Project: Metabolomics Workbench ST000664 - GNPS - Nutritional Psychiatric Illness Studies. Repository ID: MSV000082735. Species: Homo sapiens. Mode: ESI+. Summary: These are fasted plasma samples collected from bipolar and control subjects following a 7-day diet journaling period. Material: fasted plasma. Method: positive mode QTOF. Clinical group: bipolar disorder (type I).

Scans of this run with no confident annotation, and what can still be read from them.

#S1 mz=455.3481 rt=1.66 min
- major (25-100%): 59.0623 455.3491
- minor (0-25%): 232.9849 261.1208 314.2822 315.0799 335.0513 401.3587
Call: Composition C25H47N2O5+; not identified further. Another ion of the same compound would help confirm this.

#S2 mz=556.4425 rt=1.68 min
- major (25-100%): 371.2270 [C16H35O9+] 556.4403 [C28H62NO9+ (precursor)]
- minor (0-25%): 89.0602 [C4H9O2+] 133.0859 [C6H13O3+] 177.1117 [C8H17O4+] 221.1387 283.1740 327.1999 497.3431 498.3451 503.4090 521.4191 539.4165 [C28H59O9+]
Call: [M+NH4]+ of C28H58O9; a weak lead is Octaethylene glycol monododecyl ether, CCCCCCCCCCCCOCCOCCOCCOCCOCCOCCOCCOCCO or something close to it. Class: Organooxygen compounds.
Candidates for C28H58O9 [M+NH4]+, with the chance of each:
0.60 Octaethylene glycol monododecyl ether, CCCCCCCCCCCCOCCOCCOCCOCCOCCOCCOCCOCCO
0.03 CCCCCCCCCCC(C)OCCOCCOCCOCCOCCOCCOCCOCCO (in silico)
0.37 not listed

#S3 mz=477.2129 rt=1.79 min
- major (25-100%): 183.0418 229.0026 [C5H11O6P2+] 435.1681 [C19H33O7P2+] 477.2155 [C22H39O7P2+ (precursor)]
- minor (0-25%): 117.0106 135.0197 [C4H8O3P+] 147.0204 [C5H8O3P+] 165.0319 [C5H10O4P+] 271.0504 [C8H17O6P2+] 379.1064 [C15H25O7P2+] 417.1695
Call: Tentative composition C22H39O7P2+. Class: Benzene and substituted derivatives.

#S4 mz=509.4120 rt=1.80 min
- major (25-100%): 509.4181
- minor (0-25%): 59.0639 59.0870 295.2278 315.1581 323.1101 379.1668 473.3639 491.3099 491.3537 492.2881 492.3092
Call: Tentative composition C26H57N2O7+. Another ion of the same compound would help confirm this.

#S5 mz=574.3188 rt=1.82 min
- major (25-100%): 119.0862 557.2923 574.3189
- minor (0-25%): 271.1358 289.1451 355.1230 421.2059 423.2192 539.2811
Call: Losses from the precursor: NH3 to 557.2923. Low-mass fragments fit 119.0862 C9H11+. Formula: undetermined. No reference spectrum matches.

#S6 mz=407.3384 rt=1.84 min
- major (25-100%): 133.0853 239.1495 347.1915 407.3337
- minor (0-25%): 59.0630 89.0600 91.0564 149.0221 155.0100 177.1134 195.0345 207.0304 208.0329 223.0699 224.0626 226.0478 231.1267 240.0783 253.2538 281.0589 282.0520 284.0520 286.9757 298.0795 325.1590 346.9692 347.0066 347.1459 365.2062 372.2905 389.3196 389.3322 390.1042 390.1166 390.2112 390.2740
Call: Low-mass fragments fit 89.0600 C4H9O2+. Possible markers: 89.0600 (polyethylene glycol unit). Formula candidates: C22H47O6+ 0.09. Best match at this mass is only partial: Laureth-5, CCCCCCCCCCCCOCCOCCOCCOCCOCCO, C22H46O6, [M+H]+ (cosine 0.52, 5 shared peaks).

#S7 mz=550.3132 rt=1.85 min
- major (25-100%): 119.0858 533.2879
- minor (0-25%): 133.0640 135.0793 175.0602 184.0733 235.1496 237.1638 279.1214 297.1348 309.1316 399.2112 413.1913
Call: Losses from the precursor: NH3 to 533.2879. Low-mass fragments fit 119.0858 C9H11+. Formula candidates: C28H44N3O8+ 0.16. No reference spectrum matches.

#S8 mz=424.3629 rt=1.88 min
- major (25-100%): 239.1491 [C10H23O6+] 407.3355 [C22H47O6+] 424.3625 [C22H50NO6+ (precursor)]
- minor (0-25%): 89.0608 133.0861 151.0961 177.1128 195.1234
Call: [M+NH4]+ of C22H46O6; probably Laureth-5, CCCCCCCCCCCCOCCOCCOCCOCCOCCO or a near isomer. Class: Organooxygen compounds.
Candidates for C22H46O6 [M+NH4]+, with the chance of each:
0.78 Laureth-5, CCCCCCCCCCCCOCCOCCOCCOCCOCCO
0.04 CCCCCCCCCCC(C)OCCOCCOCCOCCOCCO
0.18 not listed

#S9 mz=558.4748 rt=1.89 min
- major (25-100%): 281.2464 [C18H33O2+] 299.2578 [C18H35O3+] 317.2679 [C18H37O4+] 523.4332 [C32H59O5+] 541.4446 [C32H61O6+]
- minor (0-25%): 119.0866 [C9H11+] 123.1188 133.1031 147.1187 175.1456 189.1638 [C14H21+] 195.0351 196.0378 207.1738 [C14H23O+] 225.1826 245.2261 [C18H29+] 261.2050 [C14H29O4+] 263.2363 [C18H31O+] 469.4048 [C32H53O2+] 505.4184 558.4735 [C32H64NO6+ (precursor)]
Call: Tentative composition C32H64NO6+.

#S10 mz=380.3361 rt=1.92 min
- major (25-100%): 195.1225 [C8H19O5+] 363.3102 [C20H43O5+] 380.3380 [C20H46NO5+ (precursor)]
- minor (0-25%): 89.0608 133.0860 151.0952 177.1118 320.1960 338.2121
Call: [M+NH4]+ of C20H42O5; probably 3,6,9,12-Tetraoxatetracosan-1-ol, CCCCCCCCCCCCOCCOCCOCCOCCO or a near isomer. Class: Organooxygen compounds.
Candidates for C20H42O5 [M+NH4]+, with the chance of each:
0.79 3,6,9,12-Tetraoxatetracosan-1-ol, CCCCCCCCCCCCOCCOCCOCCOCCO
0.04 2-[2-[2-[2-(3-methylundecoxy)ethoxy]ethoxy]ethoxy]ethanol, CCCCCCCCC(C)CCOCCOCCOCCOCCO
0.17 not listed

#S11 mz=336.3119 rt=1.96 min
- major (25-100%): 89.0609 151.0970 [C6H15O4+] 319.2855 [C18H39O4+]
- minor (0-25%): 133.0858 301.2893
Call: [M+NH4]+ of C18H38O4; probably Triethylene Glycol Monododecyl Ether, CCCCCCCCCCCCOCCOCCOCCO or a near isomer. Class: Organooxygen compounds.
Candidates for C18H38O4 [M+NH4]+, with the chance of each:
0.80 Triethylene Glycol Monododecyl Ether, CCCCCCCCCCCCOCCOCCOCCO
0.03 2-[2-[2-(10-methylundecoxy)ethoxy]ethoxy]ethanol, CC(C)CCCCCCCCCOCCOCCOCCO
0.17 not listed

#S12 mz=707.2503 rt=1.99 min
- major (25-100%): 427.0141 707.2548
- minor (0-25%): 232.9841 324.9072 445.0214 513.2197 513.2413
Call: Formula candidates: C25H49NaO19P+ 0.10. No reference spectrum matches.

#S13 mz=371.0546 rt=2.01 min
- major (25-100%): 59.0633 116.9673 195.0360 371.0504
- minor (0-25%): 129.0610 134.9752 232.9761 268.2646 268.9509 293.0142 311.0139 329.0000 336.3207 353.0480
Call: Reads as metal adduct ion. This scan alone may not settle the call.

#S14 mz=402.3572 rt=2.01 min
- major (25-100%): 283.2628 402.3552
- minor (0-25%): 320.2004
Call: Formula candidates: C23H48NO4+ 0.73. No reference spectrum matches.

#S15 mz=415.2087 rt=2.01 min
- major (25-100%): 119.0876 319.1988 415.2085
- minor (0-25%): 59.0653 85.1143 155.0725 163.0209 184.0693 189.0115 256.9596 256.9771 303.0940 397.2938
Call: Tentative composition C22H32NaO6+. This scan alone may not settle the call.

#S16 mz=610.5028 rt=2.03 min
- major (25-100%): 557.4564 [C36H61O4+] 575.4653 [C36H63O5+] 593.4761 [C36H65O6+]
- minor (0-25%): 277.2117 279.2316 [C18H31O2+] 293.2491 355.0627 389.3521 401.3379 417.3327 421.3565 435.3439 475.3843 492.2761 511.3541 539.4482 [C36H59O3+] 548.3054 550.3629 610.5085 [C36H68NO6+ (precursor)]
Call: C36H68NO6+; most likely C36H64O6 as [M+NH4]+. No structure assigned.
